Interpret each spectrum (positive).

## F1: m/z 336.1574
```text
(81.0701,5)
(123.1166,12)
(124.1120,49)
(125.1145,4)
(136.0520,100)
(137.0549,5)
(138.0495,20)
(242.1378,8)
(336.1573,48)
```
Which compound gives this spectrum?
Ranked ion formulas (unconfirmed): C13H26N3O5S+, score 0.13. Fragments with one fitting formula: 124.1120 C8H14N+, 123.1166 C9H15+. Retention 571 s.

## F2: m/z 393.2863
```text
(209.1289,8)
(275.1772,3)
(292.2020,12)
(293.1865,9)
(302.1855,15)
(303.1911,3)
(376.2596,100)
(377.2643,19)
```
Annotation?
Tentatively CC(C)(C)C(=O)Nc1cc(NC(=O)C(C)(C)C)cc(NC(=O)C(C)(C)C)c1 (C21H33N3O3, [M+NH4]+). Class: Benzene and substituted derivatives. Retention 572 s.
Annotated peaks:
- 376.2596 C21H34N3O3+ (loss of NH3)
- 302.1855 C19H26O3+•
- 293.1865 C16H25N2O3+ (loss of C5H12N2)
- 292.2020 C16H26N3O2+ (loss of C5H11NO)
- 209.1289 C11H17N2O2+ (loss of C10H20N2O)
Ranked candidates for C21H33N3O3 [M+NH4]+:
- CC(C)(C)C(=O)Nc1cc(NC(=O)C(C)(C)C)cc(NC(=O)C(C)(C)C)c1, p=67%
- N-[3,5-bis(2-methylbutanoylamino)phenyl]-2-methylbutanamide, CCC(C)C(=O)Nc1cc(NC(=O)C(C)CC)cc(NC(=O)C(C)CC)c1, p=5%
- not listed, p=28%

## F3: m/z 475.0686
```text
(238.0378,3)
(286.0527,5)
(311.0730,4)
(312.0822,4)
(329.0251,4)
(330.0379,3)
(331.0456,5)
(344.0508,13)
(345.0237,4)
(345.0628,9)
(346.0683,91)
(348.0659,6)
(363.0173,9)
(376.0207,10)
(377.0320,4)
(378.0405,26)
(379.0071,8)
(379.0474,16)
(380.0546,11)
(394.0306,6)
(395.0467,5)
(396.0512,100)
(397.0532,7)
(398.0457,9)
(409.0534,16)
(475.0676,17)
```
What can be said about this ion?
Ranked ion formulas (unconfirmed): C22H19O10S+, score 0.34. Retention 533 s.

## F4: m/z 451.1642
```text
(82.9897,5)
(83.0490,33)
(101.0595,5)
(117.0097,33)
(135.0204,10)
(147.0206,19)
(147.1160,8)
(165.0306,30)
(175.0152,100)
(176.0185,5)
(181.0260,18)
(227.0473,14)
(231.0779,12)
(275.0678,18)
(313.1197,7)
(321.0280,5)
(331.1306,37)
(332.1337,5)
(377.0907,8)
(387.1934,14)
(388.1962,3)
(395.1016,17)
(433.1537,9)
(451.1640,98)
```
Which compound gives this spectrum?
Best ion formula, uncertain: C19H33O8P2+. Retention 523 s.
Annotated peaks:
- 451.1640 precursor
- 433.1537 C19H31O7P2+ (loss of H2O)
- 395.1016 C15H25O8P2+ (loss of C4H8)
- 377.0907 C15H23O7P2+ (loss of C4H10O)
- 321.0280 C11H15O7P2+ (loss of C8H18O)
- 313.1197 C15H22O5P+ (loss of C4H11O3P)
- 231.0779 C10H16O4P+
- 181.0260 C5H10O5P+
- 175.0152 C6H8O4P+
- 165.0306 C5H10O4P+
- 147.1160 C11H15+
- 147.0206 C5H8O3P+
- 135.0204 C4H8O3P+
- 101.0595 C5H9O2+
- 83.0490 C5H7O+
- 82.9897 H4O3P+

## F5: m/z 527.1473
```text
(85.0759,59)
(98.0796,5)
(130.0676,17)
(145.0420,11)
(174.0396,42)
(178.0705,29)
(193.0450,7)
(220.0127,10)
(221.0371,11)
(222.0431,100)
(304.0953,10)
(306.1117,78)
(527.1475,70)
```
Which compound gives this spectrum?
Ranked ion formulas (unconfirmed): C26H27N2O8S+, score 0.10. Fragments with one fitting formula: 85.0759 C4H9N2+. Retention 575 s.

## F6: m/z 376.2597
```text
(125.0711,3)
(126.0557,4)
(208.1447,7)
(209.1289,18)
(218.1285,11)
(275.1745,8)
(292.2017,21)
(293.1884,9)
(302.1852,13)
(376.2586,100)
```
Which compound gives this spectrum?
[M+H]+ of C21H33N3O3, probably CC(C)(C)C(=O)Nc1cc(NC(=O)C(C)(C)C)cc(NC(=O)C(C)(C)C)c1. Retention 569 s.
Annotated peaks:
- 376.2586 precursor
- 302.1852 C17H24N3O2+ (loss of C4H10O)
- 292.2017 C16H26N3O2+ (*Nc1cc(NC(=O)C(C)(C)C)cc(NC(=O)C(C)(C)C)c1)
- 275.1745 C16H23N2O2+ (*c1cc(NC(=O)C(C)(C)C)cc(NC(=O)C(C)(C)C)c1)
- 218.1285 C12H16N3O+ (loss of C9H18O2)
- 209.1289 C11H17N2O2+ (loss of C10H17NO)
- 208.1447 C11H18N3O+ (loss of C10H16O2)
- 125.0711 C6H9N2O+
Ranked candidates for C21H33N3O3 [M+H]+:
- CC(C)(C)C(=O)Nc1cc(NC(=O)C(C)(C)C)cc(NC(=O)C(C)(C)C)c1, p=70%
- not listed, p=30%

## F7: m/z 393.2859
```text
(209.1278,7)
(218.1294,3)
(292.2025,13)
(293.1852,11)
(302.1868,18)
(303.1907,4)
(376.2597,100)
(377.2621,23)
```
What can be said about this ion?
Tentatively CC(C)(C)C(=O)Nc1cc(NC(=O)C(C)(C)C)cc(NC(=O)C(C)(C)C)c1 (C21H33N3O3, [M+NH4]+). Class: Benzene and substituted derivatives. Retention 573 s.
Annotated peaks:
- 376.2597 C21H34N3O3+ (loss of NH3)
- 302.1868 C19H26O3+•
- 293.1852 C16H25N2O3+ (loss of C5H12N2)
- 209.1278 C11H17N2O2+ (loss of C10H20N2O)
Ranked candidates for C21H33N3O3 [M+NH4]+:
- CC(C)(C)C(=O)Nc1cc(NC(=O)C(C)(C)C)cc(NC(=O)C(C)(C)C)c1, p=67%
- N-[3,5-bis(2-methylbutanoylamino)phenyl]-2-methylbutanamide, CCC(C)C(=O)Nc1cc(NC(=O)C(C)CC)cc(NC(=O)C(C)CC)c1, p=5%
- not listed, p=28%

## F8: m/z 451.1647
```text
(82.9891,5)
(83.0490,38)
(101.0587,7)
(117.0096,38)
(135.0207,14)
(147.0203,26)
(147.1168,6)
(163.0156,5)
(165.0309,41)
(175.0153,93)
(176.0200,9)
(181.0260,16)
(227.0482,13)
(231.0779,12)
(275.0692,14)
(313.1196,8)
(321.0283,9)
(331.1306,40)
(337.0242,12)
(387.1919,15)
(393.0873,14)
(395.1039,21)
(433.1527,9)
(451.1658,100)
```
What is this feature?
Best ion formula, uncertain: C19H33O8P2+. Retention 529 s.
Annotated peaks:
- 451.1658 precursor
- 433.1527 C19H31O7P2+ (loss of H2O)
- 393.0873 C15H23O8P2+ (loss of C4H10)
- 337.0242 C11H15O8P2+ (loss of C8H18)
- 321.0283 C11H15O7P2+ (loss of C8H18O)
- 313.1196 C15H22O5P+ (loss of C4H11O3P)
- 231.0779 C10H16O4P+
- 181.0260 C5H10O5P+
- 175.0153 C6H8O4P+
- 165.0309 C5H10O4P+
- 163.0156 C5H8O4P+
- 147.1168 C11H15+
- 147.0203 C5H8O3P+
- 135.0207 C4H8O3P+
- 101.0587 C5H9O2+
- 83.0490 C5H7O+
- 82.9891 H4O3P+

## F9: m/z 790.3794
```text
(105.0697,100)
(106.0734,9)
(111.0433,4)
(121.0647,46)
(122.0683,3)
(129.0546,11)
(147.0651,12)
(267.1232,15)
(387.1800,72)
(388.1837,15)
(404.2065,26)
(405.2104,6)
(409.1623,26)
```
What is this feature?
Best ion formula, uncertain: C44H56NO12+. This ion alone may not settle the call. Retention 549 s.
Annotated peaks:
- 409.1623 C24H25O6+
- 404.2065 C22H30NO6+
- 387.1800 C22H27O6+
- 267.1232 C14H19O5+
- 147.0651 C6H11O4+
- 129.0546 C6H9O3+
- 121.0647 C8H9O+
- 105.0697 C8H9+

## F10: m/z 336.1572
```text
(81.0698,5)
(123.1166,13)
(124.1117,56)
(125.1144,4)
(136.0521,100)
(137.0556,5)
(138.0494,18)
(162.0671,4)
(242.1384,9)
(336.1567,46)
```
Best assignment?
Best ion formula, uncertain: C15H27ClNO5+. Retention 572 s.
Annotated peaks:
- 336.1567 precursor
- 242.1384 C12H20NO4+ (loss of C3H7ClO)
- 136.0521 C5H11ClNO+
- 124.1117 C8H14N+
- 123.1166 C9H15+
- 81.0698 C6H9+
Ranked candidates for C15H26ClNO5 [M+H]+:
- CC1(C)CC(OC(=O)CCC(=O)O)CC(C)(C)N1OCCCl (in silico), p=15%
- not listed, p=85%

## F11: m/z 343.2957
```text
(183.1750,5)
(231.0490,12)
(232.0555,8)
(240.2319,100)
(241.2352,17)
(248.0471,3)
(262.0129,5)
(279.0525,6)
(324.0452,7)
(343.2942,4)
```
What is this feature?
The ion is C19H39N2O3+. Class: Carboxylic acids and derivatives. This scan alone may not settle the call. Retention 545 s.
Annotated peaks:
- 343.2942 precursor
- 240.2319 C15H30NO+ (loss of C4H9NO2)

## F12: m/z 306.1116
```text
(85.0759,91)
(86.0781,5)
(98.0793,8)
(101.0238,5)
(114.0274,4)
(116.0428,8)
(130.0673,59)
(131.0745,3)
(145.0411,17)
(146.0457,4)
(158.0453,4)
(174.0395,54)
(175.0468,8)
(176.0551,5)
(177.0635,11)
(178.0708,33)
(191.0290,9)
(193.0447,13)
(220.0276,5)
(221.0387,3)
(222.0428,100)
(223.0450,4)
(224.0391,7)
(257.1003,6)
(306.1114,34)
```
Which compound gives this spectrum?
Fragments with one fitting formula: 101.0238 C4H5O3+, 85.0759 C4H9N2+. Retention 517 s.

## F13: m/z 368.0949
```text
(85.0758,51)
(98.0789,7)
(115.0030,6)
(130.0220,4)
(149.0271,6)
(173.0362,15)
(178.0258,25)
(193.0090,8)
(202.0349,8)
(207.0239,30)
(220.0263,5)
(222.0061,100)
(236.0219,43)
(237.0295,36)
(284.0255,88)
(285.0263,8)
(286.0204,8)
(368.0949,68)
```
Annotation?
Ranked ion formulas (unconfirmed): C10H19N5O8P+, score 0.08. Fragments with one fitting formula: 115.0030 C4H3O4+, 85.0758 C4H9N2+. Retention 536 s.

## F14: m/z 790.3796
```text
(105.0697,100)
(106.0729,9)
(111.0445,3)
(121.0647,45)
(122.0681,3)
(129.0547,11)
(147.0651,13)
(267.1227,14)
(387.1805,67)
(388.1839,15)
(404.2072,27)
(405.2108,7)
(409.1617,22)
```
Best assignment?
Best ion formula, uncertain: C44H56NO12+. This ion alone may not settle the call. Retention 547 s.
Annotated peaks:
- 409.1617 C24H25O6+
- 404.2072 C22H30NO6+
- 387.1805 C22H27O6+
- 267.1227 C14H19O5+
- 147.0651 C6H11O4+
- 129.0547 C6H9O3+
- 121.0647 C8H9O+
- 105.0697 C8H9+

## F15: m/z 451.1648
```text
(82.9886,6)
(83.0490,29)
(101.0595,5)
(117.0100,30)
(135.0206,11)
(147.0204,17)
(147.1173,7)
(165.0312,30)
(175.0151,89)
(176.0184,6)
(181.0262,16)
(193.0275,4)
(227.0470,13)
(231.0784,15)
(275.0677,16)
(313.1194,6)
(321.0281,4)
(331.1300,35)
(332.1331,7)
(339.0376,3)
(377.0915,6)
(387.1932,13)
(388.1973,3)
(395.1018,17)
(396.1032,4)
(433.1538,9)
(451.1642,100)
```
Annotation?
Best ion formula, uncertain: C19H33O8P2+. Retention 520 s.
Annotated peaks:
- 451.1642 precursor
- 433.1538 C19H31O7P2+ (loss of H2O)
- 395.1018 C15H25O8P2+ (loss of C4H8)
- 377.0915 C15H23O7P2+ (loss of C4H10O)
- 321.0281 C11H15O7P2+ (loss of C8H18O)
- 313.1194 C15H22O5P+ (loss of C4H11O3P)
- 231.0784 C10H16O4P+
- 227.0470 C10H12O4P+
- 181.0262 C5H10O5P+
- 175.0151 C6H8O4P+
- 165.0312 C5H10O4P+
- 147.1173 C11H15+
- 147.0204 C5H8O3P+
- 135.0206 C4H8O3P+
- 101.0595 C5H9O2+
- 83.0490 C5H7O+
- 82.9886 H4O3P+

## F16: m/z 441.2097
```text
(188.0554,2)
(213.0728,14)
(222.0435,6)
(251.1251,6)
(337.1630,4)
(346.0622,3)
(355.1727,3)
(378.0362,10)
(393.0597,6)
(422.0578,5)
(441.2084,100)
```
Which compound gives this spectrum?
Likely formula C20H34O9 ([M+Na]+, ion C20H34NaO9+). This scan alone may not settle the call. Retention 570 s.
Annotated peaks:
- 441.2084 precursor
- 251.1251 C12H20NaO4+ (loss of C8H14O5)
- 213.0728 C8H14NaO5+

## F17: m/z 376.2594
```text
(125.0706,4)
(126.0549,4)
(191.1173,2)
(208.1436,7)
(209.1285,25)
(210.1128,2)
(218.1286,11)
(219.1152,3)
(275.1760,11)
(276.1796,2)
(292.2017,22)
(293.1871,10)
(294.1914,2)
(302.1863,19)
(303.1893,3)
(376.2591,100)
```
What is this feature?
[M+H]+ of C21H33N3O3, probably CC(C)(C)C(=O)Nc1cc(NC(=O)C(C)(C)C)cc(NC(=O)C(C)(C)C)c1. Retention 570 s.
Annotated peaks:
- 376.2591 precursor
- 302.1863 C17H24N3O2+ (loss of C4H10O)
- 293.1871 C19H23N3+•
- 292.2017 C16H26N3O2+ (*Nc1cc(NC(=O)C(C)(C)C)cc(NC(=O)C(C)(C)C)c1)
- 275.1760 C16H23N2O2+ (*c1cc(NC(=O)C(C)(C)C)cc(NC(=O)C(C)(C)C)c1)
- 218.1286 C12H16N3O+ (loss of C9H18O2)
- 210.1128 C11H16NO3+ (loss of C10H18N2)
- 209.1285 C11H17N2O2+ (loss of C10H17NO)
- 208.1436 C11H18N3O+ (loss of C10H16O2)
- 191.1173 C11H15N2O+ (loss of C10H19NO2)
- 126.0549 C6H8NO2+
- 125.0706 C6H9N2O+
Ranked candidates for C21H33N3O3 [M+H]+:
- CC(C)(C)C(=O)Nc1cc(NC(=O)C(C)(C)C)cc(NC(=O)C(C)(C)C)c1, p=71%
- not listed, p=29%

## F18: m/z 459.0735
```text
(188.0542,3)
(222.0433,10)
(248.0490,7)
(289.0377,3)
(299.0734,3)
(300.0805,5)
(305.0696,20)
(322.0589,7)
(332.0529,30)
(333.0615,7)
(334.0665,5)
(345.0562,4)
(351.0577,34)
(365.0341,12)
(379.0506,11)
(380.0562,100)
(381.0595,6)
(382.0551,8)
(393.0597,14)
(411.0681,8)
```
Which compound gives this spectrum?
Ranked ion formulas (unconfirmed): C14H23N2O11S2+, score 0.14. Retention 589 s.

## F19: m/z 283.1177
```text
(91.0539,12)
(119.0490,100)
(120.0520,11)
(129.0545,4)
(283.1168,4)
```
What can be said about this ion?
Ranked ion formulas (unconfirmed): C14H19O6+, score 0.39. Fragments with one fitting formula: 91.0539 C7H7+. Retention 516 s.

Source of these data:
Organism: Burkholderia cenocepacia
Instrument: impact II
Genotype: hmgA mutant (pyomelanin-producing)
Strain: K56-2
Method: positive mode, impact II
Extract: ethyl acetate
Medium: M9 minimal medium
Project: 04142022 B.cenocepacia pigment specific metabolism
